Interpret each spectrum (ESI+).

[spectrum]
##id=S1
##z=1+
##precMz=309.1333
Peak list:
83.0497 0.304 <C5H7O+> / 105.0700 0.321 <C8H9+> / 107.0861 0.341 <C8H11+> / 119.0858 0.318 <C9H11+> / 121.0650 0.293 <C8H9O+> /
123.0810 0.318 <C8H11O+> / 133.1012 0.469 <C10H13+> / 135.0805 0.298 <C9H11O+> / 143.0853 0.408 <C11H11+> / 145.1010 0.408 <C11H13+> /
147.0806 0.436 <C10H11O+> / 157.1013 0.540 <C12H13+> / 159.0804 0.395 <C11H11O+> / 159.1173 0.354 <C12H15+> / 161.0604 0.338 <C10H9O2+> /
161.0964 0.706 <C11H13O+> / 163.0758 0.329 <C10H11O2+> / 171.0802 0.301 <C12H11O+> / 175.0756 0.749 <C11H11O2+> / 175.1118 0.468 <C12H15O+> /
185.0963 0.410 <C13H13O+> / 189.0546 0.342 <C11H9O3+> / 189.0908 0.947 <C12H13O2+> / 189.1278 0.311 <C13H17O+> / 203.0708 0.323 <C12H11O3+> /
203.1066 1.000 <C13H15O2+> / 217.0858 0.498 <C13H13O3+> / 217.1228 0.538 <C14H17O2+> / 227.8538 0.817 / 231.1012 0.862 <C14H15O3+> /
245.1173 0.464 <C15H17O3+> / 249.1124 0.616 <C14H17O4+> / 263.1284 0.326 <C15H19O4+> / 277.1080 0.400 <C15H17O5+> / 291.1227 0.447 <C16H19O5+> /
309.1326 0.636 <C16H21O6+ precursor>
Result: Likely formula C16H20O6 ([M+H]+, ion C16H21O6+). It comes off at 5.4 min.

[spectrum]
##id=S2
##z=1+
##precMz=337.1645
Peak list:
107.0859 0.194 <C8H11+> / 109.0651 0.181 <C7H9O+> / 119.0858 0.185 <C9H11+> / 133.1012 0.228 <C10H13+> / 135.0802 0.181 <C9H11O+> /
143.0859 0.192 <C11H11+> / 145.1014 0.244 <C11H13+> / 147.0806 0.192 <C10H11O+> / 157.1013 0.250 <C12H13+> / 159.0807 0.207 <C11H11O+> /
159.1170 0.181 <C12H15+> / 161.0962 0.260 <C11H13O+> / 171.0807 0.194 <C12H11O+> / 171.1172 0.235 <C13H15+> / 173.0959 0.261 <C12H13O+> /
175.0757 0.232 <C11H11O2+> / 175.1113 0.184 <C12H15O+> / 185.0964 0.297 <C13H13O+> / 187.1114 0.180 <C13H15O+> / 189.0907 0.282 <C12H13O2+> /
199.1111 0.247 / 203.1059 0.290 / 213.1274 0.190 <C15H17O+> / 217.0846 0.255 / 217.1216 0.267 /
231.1040 0.279 / 231.1343 0.257 / 245.1178 0.299 <C15H17O3+> / 259.0985 0.207 / 259.1307 0.209 /
273.1200 0.250 / 273.1522 0.207 / 277.1075 0.179 <C15H17O5+> / 287.1360 0.193 / 305.1491 1.000 /
337.1653 0.310 <C18H25O6+ precursor>
Result: Likely formula C18H24O6 ([M+H]+, ion C18H25O6+). It comes off at 5.6 min.

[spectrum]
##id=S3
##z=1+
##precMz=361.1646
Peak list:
74.0970 0.378 / 83.0498 0.269 <C5H7O+> / 107.0858 0.271 <C8H11+> / 119.0859 0.250 <C9H11+> / 135.0805 0.237 <C9H11O+> /
143.0854 0.270 <C11H11+> / 145.1011 0.254 <C11H13+> / 157.1013 0.266 <C12H13+> / 169.1006 0.294 / 171.1167 0.278 <C13H15+> /
185.0968 0.381 <C13H13O+> / 195.1170 0.269 <C15H15+> / 197.0968 0.278 <C14H13O+> / 199.0765 0.244 <C13H11O2+> / 199.1122 0.328 <C14H15O+> /
201.0910 0.237 <C13H13O2+> / 211.1121 0.299 <C15H15O+> / 213.0904 0.313 / 213.1281 0.243 <C15H17O+> / 215.1076 0.260 <C14H15O2+> /
227.1070 0.330 <C15H15O2+> / 237.1288 0.269 <C17H17O+> / 241.0865 0.238 <C15H13O3+> / 241.1222 0.406 <C16H17O2+> / 255.1022 0.317 <C16H15O3+> /
255.1378 0.496 <C17H19O2+> / 269.1537 0.281 <C18H21O2+> / 283.0977 0.278 <C17H15O4+> / 283.1335 0.344 <C18H19O3+> / 287.1288 0.240 <C17H19O4+> /
297.1488 0.367 <C19H21O3+> / 301.1068 0.242 / 301.1444 0.316 <C18H21O4+> / 315.1591 0.373 <C19H23O4+> / 343.1538 0.366 <C20H23O5+> /
361.1673 1.000 <C20H25O6+ precursor>
Result: Likely formula C20H24O6 ([M+H]+, ion C20H25O6+). It comes off at 5.7 min.

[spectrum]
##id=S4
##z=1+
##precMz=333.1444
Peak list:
119.0857 0.023 / 136.0759 0.029 / 143.0857 0.028 / 145.1011 0.024 / 157.1011 0.032 /
159.1169 0.022 / 160.1120 0.098 <C11H14N+> / 171.1166 0.034 / 173.0968 0.028 / 183.1175 0.024 /
185.0964 0.036 / 187.1130 0.023 / 188.1070 0.134 <C12H14NO+> / 199.1116 0.029 / 213.0910 0.032 /
213.1275 0.031 / 215.1170 0.032 / 216.1019 0.148 <C13H14NO2+> / 227.1066 0.039 / 228.1017 0.121 <C14H14NO2+> /
229.1064 0.032 / 230.1171 0.051 / 241.1221 0.032 / 245.1178 0.026 / 255.1031 0.027 /
255.1332 0.023 / 258.1138 0.048 <C15H16NO3+> / 259.1048 0.033 / 259.1346 0.022 / 269.1536 0.023 /
273.1230 0.241 / 286.0949 0.022 / 287.1282 0.038 / 287.1643 0.029 / 301.1180 1.000 <C16H17N2O4+> /
315.1596 0.029
Result: Likely formula C17H20N2O5 ([M+H]+, ion C17H21N2O5+). It comes off at 5.7 min.

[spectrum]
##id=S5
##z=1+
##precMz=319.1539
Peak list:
119.0856 0.318 <C9H11+> / 131.0855 0.286 <C10H11+> / 143.0857 0.369 <C11H11+> / 145.1011 0.461 <C11H13+> / 147.0807 0.321 <C10H11O+> /
157.1012 0.564 <C12H13+> / 159.0807 0.312 <C11H11O+> / 159.1176 0.324 <C12H15+> / 169.1012 0.282 <C13H13+> / 171.1169 0.523 <C13H15+> /
173.0967 0.421 <C12H13O+> / 185.0961 0.559 <C13H13O+> / 185.1324 0.363 <C14H17+> / 187.1116 0.285 <C13H15O+> / 189.0911 0.331 <C12H13O2+> /
195.1167 0.325 <C15H15+> / 199.0767 0.303 <C13H11O2+> / 199.1123 0.638 <C14H15O+> / 203.1062 0.323 <C13H15O2+> / 213.0915 0.544 <C14H13O2+> /
213.1269 0.674 / 215.1065 0.294 <C14H15O2+> / 217.1218 0.339 / 227.1063 0.538 <C15H15O2+> / 227.1437 0.357 <C16H19O+> /
231.1011 0.357 / 231.1382 0.306 <C15H19O2+> / 241.1228 0.540 <C16H17O2+> / 245.1193 0.358 / 245.1521 0.294 /
255.1386 0.414 <C17H19O2+> / 259.0976 0.459 <C15H15O4+> / 259.1336 0.621 <C16H19O3+> / 273.1492 0.583 <C17H21O3+> / 301.1441 0.461 <C18H21O4+> /
319.1550 1.000 <C18H23O5+ precursor>
Result: Composition C18H23O5+; not identified further. It comes off at 5.8 min.

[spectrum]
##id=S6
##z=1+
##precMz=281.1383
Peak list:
93.0701 0.259 <C7H9+> / 105.0701 0.330 <C8H9+> / 107.0860 0.298 <C8H11+> / 109.0649 0.297 <C7H9O+> / 119.0859 0.420 <C9H11+> /
131.0854 0.235 <C10H11+> / 133.0650 0.283 <C9H9O+> / 133.1013 0.548 <C10H13+> / 135.0805 0.380 <C9H11O+> / 137.0598 0.247 <C8H9O2+> /
143.0856 0.233 <C11H11+> / 147.0804 0.473 <C10H11O+> / 147.1165 0.387 <C11H15+> / 157.1012 0.343 <C12H13+> / 161.0600 0.345 <C10H9O2+> /
161.0961 0.763 <C11H13O+> / 165.0905 0.232 <C10H13O2+> / 175.0753 0.446 <C11H11O2+> / 175.1117 0.809 <C12H15O+> / 179.0710 0.253 <C10H11O3+> /
179.1069 0.285 <C11H15O2+> / 189.0905 0.559 <C12H13O2+> / 189.1270 0.245 <C13H17O+> / 193.0851 0.367 / 193.1209 0.308 /
203.1065 0.958 <C13H15O2+> / 207.0993 0.348 / 217.1225 0.310 <C14H17O2+> / 218.1354 0.241 / 221.0796 0.321 /
221.1160 1.000 / 231.1019 0.282 <C14H15O3+> / 235.1309 0.337 / 249.1122 0.608 <C14H17O4+> / 263.1295 0.365 /
281.1406 0.446 <C15H21O5+ precursor>
Result: Composition C15H21O5+; not identified further. It comes off at 5.8 min.

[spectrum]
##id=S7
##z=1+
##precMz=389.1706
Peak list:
74.0971 0.036 / 83.0500 0.014 / 107.0864 0.013 / 119.0862 0.014 / 166.0866 0.017 /
185.1086 0.056 <C12H13N2+> / 195.1169 0.014 / 197.1332 0.014 / 199.0875 0.020 / 199.1238 0.082 <C13H15N2+> /
200.0943 0.096 / 213.1034 0.106 <C13H13N2O+> / 214.1090 0.021 / 221.1847 0.014 / 227.1185 0.181 <C14H15N2O+> /
228.0898 0.014 / 240.0887 0.016 / 241.0979 0.101 <C14H13N2O2+> / 241.1232 0.014 / 243.1115 0.019 /
255.1128 0.864 <C15H15N2O2+> / 259.1425 0.018 / 265.1230 0.017 / 269.1227 0.023 / 271.1076 0.027 /
283.1075 0.535 <C16H15N2O3+> / 287.1389 1.000 <C16H19N2O3+> / 297.1203 0.053 / 301.1519 0.027 / 315.1333 0.268 /
325.1140 0.016 / 329.1487 0.215 / 343.1540 0.017 / 357.1429 0.065 / 361.1756 0.179 <C19H25N2O5+> /
371.1554 0.021
Result: Likely formula C20H24N2O6 ([M+H]+, ion C20H25N2O6+). It comes off at 5.9 min.

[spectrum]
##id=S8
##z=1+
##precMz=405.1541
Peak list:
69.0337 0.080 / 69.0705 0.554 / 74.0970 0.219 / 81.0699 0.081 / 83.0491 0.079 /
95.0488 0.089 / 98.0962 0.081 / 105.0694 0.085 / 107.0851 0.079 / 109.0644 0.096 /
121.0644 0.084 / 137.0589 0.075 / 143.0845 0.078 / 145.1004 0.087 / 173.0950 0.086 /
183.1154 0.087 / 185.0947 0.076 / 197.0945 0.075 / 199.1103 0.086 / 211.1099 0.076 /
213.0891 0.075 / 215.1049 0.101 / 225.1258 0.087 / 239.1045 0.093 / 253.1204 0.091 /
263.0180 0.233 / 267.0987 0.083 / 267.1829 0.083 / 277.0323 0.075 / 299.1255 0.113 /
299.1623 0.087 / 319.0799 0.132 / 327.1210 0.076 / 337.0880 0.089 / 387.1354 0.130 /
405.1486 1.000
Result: Fragments with one fitting formula: 98.0962 C6H12N+, 83.0491 C5H7O+, 81.0699 C6H9+, 74.0970 C4H12N+, 69.0705 C5H9+, 69.0337 C4H5O+. No formula scored well. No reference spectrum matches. It comes off at 5.9 min.

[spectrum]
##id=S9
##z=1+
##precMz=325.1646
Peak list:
81.0705 0.268 <C6H9+> / 83.0498 0.312 <C5H7O+> / 105.0704 0.292 <C8H9+> / 107.0857 0.262 <C8H11+> / 109.0650 0.357 <C7H9O+> /
119.0860 0.354 <C9H11+> / 121.0650 0.330 <C8H9O+> / 123.0805 0.294 <C8H11O+> / 127.0754 0.443 <C7H11O2+> / 131.0855 0.329 <C10H11+> /
135.0806 0.263 <C9H11O+> / 139.0755 0.655 <C8H11O2+> / 145.1015 0.367 <C11H13+> / 149.0601 0.273 <C9H9O2+> / 149.0959 0.375 <C10H13O+> /
159.0806 0.367 <C11H11O+> / 159.1167 0.325 <C12H15+> / 161.0963 0.316 <C11H13O+> / 173.0958 0.447 <C12H13O+> / 177.0915 0.385 <C11H13O2+> /
187.0753 0.322 / 187.1120 0.464 <C13H15O+> / 191.1070 0.390 <C12H15O2+> / 201.0908 0.318 / 201.1266 0.305 /
205.0858 0.514 <C12H13O3+> / 205.1221 0.372 <C13H17O2+> / 215.1066 0.385 <C14H15O2+> / 219.1010 0.445 / 219.1387 0.258 <C14H19O2+> /
229.1225 0.309 <C15H17O2+> / 233.0814 0.267 / 233.1172 1.000 <C14H17O3+> / 247.0974 0.257 <C14H15O4+> / 247.1326 0.525 <C15H19O3+> /
275.1272 0.297
Result: Likely formula C17H24O6 ([M+H]+, ion C17H25O6+). It comes off at 6.1 min.

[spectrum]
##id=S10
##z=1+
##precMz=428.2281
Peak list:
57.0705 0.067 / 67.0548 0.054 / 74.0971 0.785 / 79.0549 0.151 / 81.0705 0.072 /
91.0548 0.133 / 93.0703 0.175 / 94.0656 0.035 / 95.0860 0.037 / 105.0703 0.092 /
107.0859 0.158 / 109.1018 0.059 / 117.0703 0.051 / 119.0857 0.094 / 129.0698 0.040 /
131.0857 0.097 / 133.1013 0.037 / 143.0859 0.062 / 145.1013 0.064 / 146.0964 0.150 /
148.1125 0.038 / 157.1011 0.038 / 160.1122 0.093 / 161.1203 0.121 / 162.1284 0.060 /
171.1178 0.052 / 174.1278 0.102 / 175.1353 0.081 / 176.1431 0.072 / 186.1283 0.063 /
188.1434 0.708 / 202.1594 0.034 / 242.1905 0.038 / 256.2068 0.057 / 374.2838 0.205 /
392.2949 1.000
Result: Fragments with one fitting formula: 174.1278 C12H16N+, 162.1284 C11H16N+, 160.1122 C11H14N+, 146.0964 C10H12N+, 145.1013 C11H13+, 143.0859 C11H11+, 131.0857 C10H11+, 119.0857 C9H11+, 117.0703 C9H9+, 109.1018 C8H13+, 107.0859 C8H11+, 105.0703 C8H9+, 93.0703 C7H9+, 91.0548 C7H7+, 81.0705 C6H9+, 79.0549 C6H7+, 74.0971 C4H12N+, 67.0548 C5H7+, 57.0705 C4H9+. No formula scored well. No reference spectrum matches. It comes off at 6.1 min.

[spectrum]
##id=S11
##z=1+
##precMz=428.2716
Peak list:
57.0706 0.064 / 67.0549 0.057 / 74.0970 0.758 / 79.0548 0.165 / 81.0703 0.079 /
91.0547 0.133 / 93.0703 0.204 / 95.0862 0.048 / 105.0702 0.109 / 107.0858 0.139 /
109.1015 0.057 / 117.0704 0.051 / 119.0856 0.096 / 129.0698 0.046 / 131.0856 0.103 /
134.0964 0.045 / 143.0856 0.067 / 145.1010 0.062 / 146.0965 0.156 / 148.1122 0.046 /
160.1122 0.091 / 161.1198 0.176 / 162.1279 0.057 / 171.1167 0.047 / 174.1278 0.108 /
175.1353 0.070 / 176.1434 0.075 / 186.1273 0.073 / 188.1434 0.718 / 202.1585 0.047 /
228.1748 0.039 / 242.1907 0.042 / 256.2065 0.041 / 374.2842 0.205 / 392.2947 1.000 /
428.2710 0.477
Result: Neutral losses: HCl to 392.2947. Fragments with one fitting formula: 174.1278 C12H16N+, 162.1279 C11H16N+, 160.1122 C11H14N+, 146.0965 C10H12N+, 145.1010 C11H13+, 143.0856 C11H11+, 131.0856 C10H11+, 119.0856 C9H11+, 117.0704 C9H9+, 109.1015 C8H13+, 107.0858 C8H11+, 105.0702 C8H9+, 93.0703 C7H9+, 91.0547 C7H7+, 81.0703 C6H9+, 79.0548 C6H7+, 74.0970 C4H12N+. Formula candidates: C27H39ClNO+ (94% of fragment height). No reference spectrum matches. It comes off at 6.1 min.

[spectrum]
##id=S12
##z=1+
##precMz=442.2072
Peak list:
57.0343 0.039 / 57.0704 0.082 <C4H9+> / 59.0499 0.639 <C3H7O+> / 73.0654 0.016 / 74.0971 1.000 /
93.0705 0.016 / 95.0861 0.021 / 99.0811 0.017 / 107.0852 0.021 / 109.0650 0.020 /
115.0756 0.020 / 117.0914 0.156 <C6H13O2+> / 119.0862 0.030 / 133.1012 0.022 / 151.0753 0.018 /
157.1017 0.026 / 159.0805 0.028 / 161.0968 0.023 / 167.0706 0.019 / 171.1164 0.021 /
173.0971 0.019 / 175.1323 0.019 / 193.0853 0.017 / 201.0919 0.021 / 203.1082 0.019 /
219.1021 0.019 / 229.1228 0.021 / 269.1168 0.017 / 273.1135 0.021 / 297.1128 0.018 /
297.1495 0.018 / 305.1394 0.021 / 315.1235 0.019 / 329.1387 0.018 / 333.1305 0.019 /
389.1621 0.022
Result: Tentative composition C21H32NO9+. Another ion of the same compound would help confirm this. It comes off at 6.2 min.

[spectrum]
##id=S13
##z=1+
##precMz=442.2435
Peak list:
57.0341 0.075 <C3H5O+> / 57.0706 0.098 <C4H9+> / 59.0498 0.715 <C3H7O+> / 69.0339 0.018 / 74.0970 1.000 /
75.0998 0.015 / 93.0704 0.020 / 99.0809 0.017 / 105.0700 0.027 / 107.0858 0.021 /
115.0750 0.022 / 117.0912 0.205 <C6H13O2+> / 119.0856 0.027 / 121.1008 0.027 / 121.1103 0.014 /
125.0597 0.017 / 131.0693 0.018 / 131.0856 0.021 / 133.1364 0.015 / 151.0757 0.016 /
157.1018 0.014 / 159.1160 0.017 / 161.0961 0.015 / 163.0757 0.023 / 173.0951 0.016 /
175.1330 0.041 <C9H19O3+> / 197.0950 0.021 / 201.0921 0.018 / 227.1044 0.015 / 233.1754 0.018 /
243.1360 0.015 / 273.1128 0.016 / 301.1423 0.018 / 303.3252 0.019 / 347.1515 0.019 /
375.1441 0.018
Result: Tentative composition C22H36NO8+. This scan alone may not settle the call. It comes off at 6.2 min.

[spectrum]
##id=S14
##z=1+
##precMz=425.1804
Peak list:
57.0343 0.098 <C3H5O+> / 59.0498 1.000 <C3H7O+> / 74.0970 0.413 / 83.0497 0.068 <C5H7O+> / 93.0703 0.075 <C7H9+> /
95.0495 0.080 <C6H7O+> / 97.0651 0.067 <C6H9O+> / 105.0705 0.074 <C8H9+> / 107.0860 0.066 <C8H11+> / 109.0653 0.071 <C7H9O+> /
117.0912 0.152 <C6H13O2+> / 123.0804 0.067 <C8H11O+> / 131.0858 0.074 <C10H11+> / 135.0809 0.066 <C9H11O+> / 145.1013 0.061 <C11H13+> /
147.0805 0.060 <C10H11O+> / 149.0965 0.087 <C10H13O+> / 151.0751 0.068 <C9H11O2+> / 157.1015 0.068 <C12H13+> / 159.0807 0.076 <C11H11O+> /
161.0961 0.088 <C11H13O+> / 171.1164 0.077 <C13H15+> / 185.0965 0.085 <C13H13O+> / 187.1123 0.067 <C13H15O+> / 189.0914 0.077 <C12H13O2+> /
199.0741 0.065 / 217.9901 0.140 / 223.1114 0.070 <C16H15O+> / 227.1074 0.082 <C15H15O2+> / 231.1019 0.080 <C14H15O3+> /
241.1218 0.072 / 255.1019 0.071 / 259.0981 0.061 / 305.1401 0.061 <C17H21O5+> / 315.1226 0.070 <C18H19O5+> /
333.1328 0.061
Result: Tentative composition C21H29O9+. It comes off at 6.3 min.

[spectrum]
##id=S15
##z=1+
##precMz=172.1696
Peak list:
56.0501 0.007 <C3H6N+> / 57.0706 0.028 <C4H9+> / 58.0295 0.007 <C2H4NO+> / 71.0496 0.008 <C4H7O+> / 72.0449 0.006 <C3H6NO+> /
84.0814 0.006 <C5H10N+> / 89.0713 0.009 / 89.9404 0.021 / 102.0918 0.006 <C5H12NO+> / 107.9509 0.017 /
112.1124 0.054 <C7H14N+> / 114.0916 0.107 <C6H12NO+> / 125.9612 0.014 / 128.1071 0.006 <C7H14NO+> / 129.1150 0.085 /
130.1227 0.102 <C7H16NO+> / 130.9666 0.023 / 144.0891 0.006 / 148.9771 0.066 / 154.1588 0.006 <C10H20N+> /
172.1696 1.000 <C10H22NO+ precursor>
Result: Tentatively WS-23, CNC(=O)C(C)(C(C)C)C(C)C (C10H21NO, [M+H]+). It comes off at 6.3 min.
Possible structures for C10H21NO [M+H]+ (probability): WS-23, CNC(=O)C(C)(C(C)C)C(C)C (0.55); other (0.45)

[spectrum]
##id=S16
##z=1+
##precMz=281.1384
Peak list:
95.0493 0.278 <C6H7O+> / 95.0860 0.315 <C7H11+> / 99.0447 0.295 <C5H7O2+> / 105.0703 0.360 <C8H9+> / 109.0650 0.282 <C7H9O+> /
119.0856 0.590 <C9H11+> / 121.1013 0.295 <C9H13+> / 123.0806 0.744 <C8H11O+> / 133.0652 0.311 <C9H9O+> / 133.1014 0.643 <C10H13+> /
137.0606 0.295 <C8H9O2+> / 137.0960 0.281 <C9H13O+> / 143.0855 0.338 <C11H11+> / 147.0804 0.509 <C10H11O+> / 147.1168 0.469 <C11H15+> /
151.0752 0.312 <C9H11O2+> / 153.0545 0.690 <C8H9O3+> / 157.1010 0.348 <C12H13+> / 161.0608 0.274 <C10H9O2+> / 161.0962 0.936 <C11H13O+> /
175.0763 0.383 <C11H11O2+> / 175.1118 0.758 <C12H15O+> / 181.0858 0.350 <C10H13O3+> / 183.1019 0.611 <C10H15O3+> / 189.0554 0.278 /
189.0909 0.676 <C12H13O2+> / 193.0848 0.348 / 203.1066 0.851 <C13H15O2+> / 207.0996 0.457 / 217.1223 0.366 <C14H17O2+> /
221.1160 1.000 / 231.1015 0.275 <C14H15O3+> / 235.1300 0.372 / 249.1114 0.435 / 263.1288 0.277 <C15H19O4+> /
281.1413 0.398 <C15H21O5+ precursor>
Result: Composition C15H21O5+; not identified further. It comes off at 6.3 min.

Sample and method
Source given for the study: environmental samples
Acquired on: Q Exactive HF
Preparation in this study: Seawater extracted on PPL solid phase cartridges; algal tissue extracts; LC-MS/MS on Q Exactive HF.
Material: seawater dissolved organic matter
Water position: Benthos
Setting: kelp forest site 1
Extract: PPL solid phase extraction
Project: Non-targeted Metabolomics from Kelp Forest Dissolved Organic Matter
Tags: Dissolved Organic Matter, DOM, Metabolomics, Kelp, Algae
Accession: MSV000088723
